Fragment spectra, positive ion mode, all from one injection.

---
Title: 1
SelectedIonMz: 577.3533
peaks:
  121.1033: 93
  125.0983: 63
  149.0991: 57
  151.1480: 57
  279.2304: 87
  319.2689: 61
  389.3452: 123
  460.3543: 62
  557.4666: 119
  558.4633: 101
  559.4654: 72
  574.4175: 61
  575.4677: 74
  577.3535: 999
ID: Tentative composition C34H50NaO6+. Another ion of the same compound would help confirm this. RT 8.9 min.

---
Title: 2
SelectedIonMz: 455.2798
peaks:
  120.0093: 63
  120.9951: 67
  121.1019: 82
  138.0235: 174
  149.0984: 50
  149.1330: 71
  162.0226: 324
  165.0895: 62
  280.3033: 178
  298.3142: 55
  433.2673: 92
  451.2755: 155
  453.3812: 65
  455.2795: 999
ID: By mass alone: 149.1330 C11H17+, 121.1019 C9H13+. Formula: undetermined. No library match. RT 6.9 min.

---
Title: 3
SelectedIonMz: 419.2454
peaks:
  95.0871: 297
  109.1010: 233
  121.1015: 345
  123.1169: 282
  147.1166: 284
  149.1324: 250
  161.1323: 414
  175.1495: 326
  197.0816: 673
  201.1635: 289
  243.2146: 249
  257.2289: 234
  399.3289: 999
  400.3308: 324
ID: Tentative composition C24H35O6+. RT 6.9 min.
Peak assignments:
  109.1010 C8H13+
  121.1015 C9H13+
  123.1169 C9H15+
  147.1166 C11H15+
  149.1324 C11H17+
  161.1323 C12H17+
  175.1495 C13H19+
  197.0816 C10H13O4+
  201.1635 C15H21+
  257.2289 C19H29+

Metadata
Organism or sample type: Mus musculus
Instrument: impact
Method: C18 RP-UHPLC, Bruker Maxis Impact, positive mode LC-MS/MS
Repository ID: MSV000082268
